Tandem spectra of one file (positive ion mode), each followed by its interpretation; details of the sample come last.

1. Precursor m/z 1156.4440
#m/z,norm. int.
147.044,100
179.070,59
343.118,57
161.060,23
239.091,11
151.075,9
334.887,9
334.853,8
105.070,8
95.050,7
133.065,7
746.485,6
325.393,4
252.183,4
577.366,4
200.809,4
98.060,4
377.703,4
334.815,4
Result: Small ions: 105.070 C8H9+, 95.050 C6H7O+. Observed at 6.7 min.

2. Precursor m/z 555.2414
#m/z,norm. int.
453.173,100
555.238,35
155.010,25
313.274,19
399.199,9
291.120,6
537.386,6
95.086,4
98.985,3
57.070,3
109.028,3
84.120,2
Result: Ion formula probably C27H39O12+. This scan alone may not settle the call. Observed at 6.7 min.

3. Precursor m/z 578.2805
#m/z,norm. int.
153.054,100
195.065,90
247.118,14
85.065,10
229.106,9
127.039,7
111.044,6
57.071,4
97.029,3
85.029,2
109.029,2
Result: Small ions: 153.054 C8H9O3+, 127.039 C6H7O3+, 111.044 C6H7O2+, 85.065 C5H9O+. Observed at 6.7 min.

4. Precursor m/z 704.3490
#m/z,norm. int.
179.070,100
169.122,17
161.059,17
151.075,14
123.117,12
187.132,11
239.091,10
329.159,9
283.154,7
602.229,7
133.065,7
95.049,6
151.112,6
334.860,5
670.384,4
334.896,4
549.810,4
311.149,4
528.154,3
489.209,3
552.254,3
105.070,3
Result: Small ions: 169.122 C10H17O2+, 151.112 C10H15O+, 123.117 C9H15+, 95.049 C6H7O+. Observed at 6.7 min.

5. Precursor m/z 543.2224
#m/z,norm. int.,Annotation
147.044,100,C9H7O2+
217.122,78,C14H17O2+
543.220,70,C29H35O10+ (precursor)
161.060,54,
179.070,15,
235.132,9,C14H19O3+
309.096,6,
127.038,6,C6H7O3+
133.064,5,C9H9O+
165.054,3,
441.133,3,
291.085,3,
163.074,3,
469.146,2,
151.075,2,
529.331,2,
187.074,2,
Result: Ion formula probably C29H35O10+. Estimated probability 0.58. Observed at 6.7 min.
Ranked candidates for C29H34O10 [M+H]+: 17% Cc1cc2c(c(C)c1CCO)C(=O)C(C)C2OC1OC(CO)C(OC(=O)C=Cc2ccc(O)cc2)C(O)C1O; 11% Cc1cc2c(c(C)c1CCO)C(=O)C(C)C2OC1OC(COC(=O)C=Cc2ccc(O)cc2)C(O)C(O)C1O; 72% something else

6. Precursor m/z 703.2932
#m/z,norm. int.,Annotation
601.225,100,C29H38NaO12+
527.151,45,C25H28NaO11+
349.089,26,C15H18NaO8+
583.215,26,C29H36NaO11+
703.295,12,C34H48NaO14+ (precursor)
334.897,10,
257.115,9,C14H18NaO3+
334.864,9,
275.124,9,
147.043,8,C9H7O2+
605.470,8,
151.075,6,C9H11O2+
161.060,6,
179.070,6,
654.636,5,
313.292,5,
638.936,5,
648.118,5,
387.786,5,
222.864,5,
269.179,5,
82.936,5,
Result: Ion formula probably C34H48NaO14+. Estimated probability 0.73. Observed at 6.7 min.
Ranked candidates for C34H48O14 [M+Na]+: 11% CC(=O)OC1C=CC(COC(=O)CC(C)C)=CC2OC(=O)C(C)C2(O)C(OC(C)=O)C2C3(CO3)C(O)C(OC(=O)CC(C)C)C(O)C12C; 7% C=C1C(OC(C)=O)CC(OC(C)=O)C2(C)C(OC(C)=O)CC(OC(=O)CC(C)C)C3(CO3)C2C(OC(C)=O)C2(O)C(C)C(=O)OC2C1C; 6% C=C1C(OC(C)=O)CC(OC(C)=O)C2(C)C(OC(=O)CC(C)C)CC(OC(C)=O)C3(CO3)C2C(OC(C)=O)C2(O)C(C)C(=O)OC2C1C; 76% something else

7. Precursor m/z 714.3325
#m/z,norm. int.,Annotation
147.044,100,C9H7O2+
343.117,39,C19H19O6+
161.059,11,
179.070,5,
133.065,5,C9H9O+
105.070,3,
178.086,3,
140.068,3,
148.048,3,
165.055,3,
169.086,2,
343.159,2,
Result: Ion formula probably C34H52NO15+. Estimated probability 0.58. Observed at 6.8 min.

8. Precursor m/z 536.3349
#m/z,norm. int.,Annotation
184.073,100,C5H15NO4P+
104.107,60,C5H14NO+
518.324,43,C26H49NO7P+ loss of H2O
147.044,28,C9H7O2+
299.061,24,
167.055,6,
239.092,6,C12H15O5+
179.070,6,
95.049,5,C6H7O+
415.037,5,
500.313,5,C26H47NO6P+ loss of 2 H2O
334.857,5,
86.097,4,C5H12N+
503.110,4,
161.060,3,
334.893,3,
344.979,3,
149.045,3,
82.939,2,
133.065,2,
94.904,2,
461.132,2,
Result: Tentatively the lipid LPC 18:2;O (C26H50NO8P, [M+H]+). Estimated probability 0.89. Observed at 6.8 min.

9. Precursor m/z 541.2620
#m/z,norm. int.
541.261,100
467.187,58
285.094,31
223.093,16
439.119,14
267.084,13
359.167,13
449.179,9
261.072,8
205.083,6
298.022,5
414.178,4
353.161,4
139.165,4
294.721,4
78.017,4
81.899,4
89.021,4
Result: Ion formula probably C25H42NaO11+. This scan alone may not settle the call. Observed at 6.9 min.

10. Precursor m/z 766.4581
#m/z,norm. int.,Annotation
267.158,100,C15H23O4+
459.272,57,
477.284,35,
193.123,27,C12H17O2+
285.169,23,
211.133,21,C12H19O3+
433.260,16,
367.229,13,C27H29N+•
334.861,10,
385.239,10,C24H33O4+
334.897,8,
267.185,8,
82.936,6,
551.979,6,
441.261,6,
349.218,6,C24H29O2+
81.034,5,C5H5O+
670.405,5,
746.460,5,
136.821,5,
350.329,5,
261.888,5,
Result: Ion formula probably C37H68NO15+. Another ion of the same compound would help confirm this. Estimated probability 0.72. Observed at 6.9 min.

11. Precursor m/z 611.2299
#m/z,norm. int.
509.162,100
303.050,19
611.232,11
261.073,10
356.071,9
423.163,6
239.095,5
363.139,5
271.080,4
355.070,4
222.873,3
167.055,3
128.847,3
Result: No annotation. Observed at 6.9 min.

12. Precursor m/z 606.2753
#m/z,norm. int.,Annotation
179.070,100,
95.049,48,C6H7O+
239.091,31,C12H15O5+
161.060,30,
151.075,17,C9H11O2+
334.864,10,
105.070,10,C8H9+
334.902,10,
123.081,6,C8H11O+
133.065,5,C9H9O+
82.920,5,
583.437,4,
132.105,4,
334.960,4,
131.962,4,
Result: Ion formula probably C27H44NO14+. Estimated probability 0.55. Observed at 6.9 min.

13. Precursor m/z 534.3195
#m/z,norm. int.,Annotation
184.073,100,C5H15NO4P+
104.107,87,C5H14NO+
534.319,37,C26H49NO8P+ (precursor)
516.308,8,C26H47NO7P+ loss of H2O
334.903,6,
334.863,6,
86.097,5,C5H12N+
155.898,3,
95.086,3,
81.071,2,
65.944,2,
63.037,2,
Result: Probably PC 18:2, C26H48NO8P, as [M+H]+. Estimated probability 0.88. Observed at 6.9 min.

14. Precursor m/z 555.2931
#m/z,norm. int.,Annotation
155.010,100,C3H8O5P+
313.273,75,C19H37O3+
239.236,15,C16H31O+
95.086,11,C7H11+
317.063,9,C9H18O10P+
57.071,9,C4H9+
334.868,9,
393.239,7,C19H38O6P+
98.984,7,H4O4P+
401.292,7,
71.086,7,C5H11+
85.102,6,C6H13+
109.101,5,C8H13+
83.086,5,C6H11+
334.906,5,
109.029,4,C6H5O2+
81.070,4,C6H9+
99.044,4,
537.392,4,
123.117,3,
137.134,3,
316.907,3,
Result: Tentatively the lipid LPI 16:0 (C25H49O12P, [M+H-H2O]+). Estimated probability 0.68. Observed at 7.0 min.

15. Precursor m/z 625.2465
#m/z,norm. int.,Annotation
447.198,100,C22H32NaO8+
523.178,67,C23H32NaO12+
161.060,34,
345.130,24,C17H22NaO6+
363.141,16,C17H24NaO7+
347.146,10,C17H24NaO6+
133.065,8,C9H9O+
625.243,5,C28H42NaO14+ (precursor)
245.079,3,
421.110,3,
105.070,3,
183.041,2,
Result: Likely formula C28H42O14 ([M+Na]+, ion C28H42NaO14+). This scan alone may not settle the call. Estimated probability 0.82. Observed at 7.0 min.

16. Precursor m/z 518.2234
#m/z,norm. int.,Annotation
161.059,100,
133.065,24,C9H9O+
160.076,20,C10H10NO+
179.070,12,
85.065,11,C5H9O+
94.065,11,
105.070,11,C8H9+
322.165,8,C17H24NO5+
239.091,7,C12H15O5+
57.071,6,C4H9+
323.148,4,C17H23O6+
178.086,4,C10H12NO2+
95.050,4,C6H7O+
262.144,3,
151.075,3,
Result: Composition C23H36NO12+; not identified further. This scan alone may not settle the call. Estimated probability 0.93. Observed at 7.0 min.

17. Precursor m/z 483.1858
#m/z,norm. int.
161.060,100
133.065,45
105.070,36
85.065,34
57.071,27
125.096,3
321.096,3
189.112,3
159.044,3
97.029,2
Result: Formula candidates: C23H31O11+ 0.83. The first would be C23H30O11 as [M+H]+. If C23H31O11+: main product ions: 133.065 C9H9O+, 105.070 C8H9+, 85.065 C5H9O+, 57.071 C4H9+. Observed at 7.0 min.

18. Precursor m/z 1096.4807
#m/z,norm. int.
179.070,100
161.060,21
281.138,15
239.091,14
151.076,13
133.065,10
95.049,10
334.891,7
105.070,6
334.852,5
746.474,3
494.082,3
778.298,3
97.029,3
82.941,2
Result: Small ions: 105.070 C8H9+, 95.049 C6H7O+. Observed at 7.0 min.

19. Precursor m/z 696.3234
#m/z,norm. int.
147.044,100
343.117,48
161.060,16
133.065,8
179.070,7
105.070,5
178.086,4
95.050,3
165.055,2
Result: Formula candidates: C34H50NO14+ 0.09. Observed at 7.1 min.

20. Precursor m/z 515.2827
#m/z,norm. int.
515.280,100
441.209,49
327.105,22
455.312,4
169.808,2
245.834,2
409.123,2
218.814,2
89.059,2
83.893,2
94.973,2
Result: Formula candidates: C30H43O5S+ 0.11. Observed at 7.1 min.

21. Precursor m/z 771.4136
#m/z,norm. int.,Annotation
771.412,100,C37H64NaO15+ (precursor)
697.340,14,C33H54NaO14+ loss of C4H10O
469.204,13,C21H34NaO10+
543.277,11,C25H44NaO11+
334.850,6,
334.888,6,
746.513,3,
334.943,3,
325.198,3,C16H30NaO5+
261.813,3,
452.136,3,
243.962,3,
388.332,2,
120.074,2,
Result: Likely formula C37H64O15 ([M+Na]+, ion C37H64NaO15+). This scan alone may not settle the call. Estimated probability 0.72. Observed at 7.1 min.

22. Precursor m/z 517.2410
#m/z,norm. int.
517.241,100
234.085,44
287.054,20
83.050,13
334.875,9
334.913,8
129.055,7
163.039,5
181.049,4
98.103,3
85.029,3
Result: Small ions: 129.055 C6H9O3+, 85.029 C4H5O2+, 83.050 C5H7O+. Observed at 7.2 min.

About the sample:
Organism or sample type: Viburnum dentatum
MS platform: Orbitrap Fusion
Study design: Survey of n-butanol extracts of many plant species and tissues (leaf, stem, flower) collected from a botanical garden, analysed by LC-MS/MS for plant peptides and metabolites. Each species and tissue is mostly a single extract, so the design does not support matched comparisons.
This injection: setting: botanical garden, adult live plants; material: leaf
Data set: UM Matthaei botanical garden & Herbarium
Tags: Plant peptides
Accession: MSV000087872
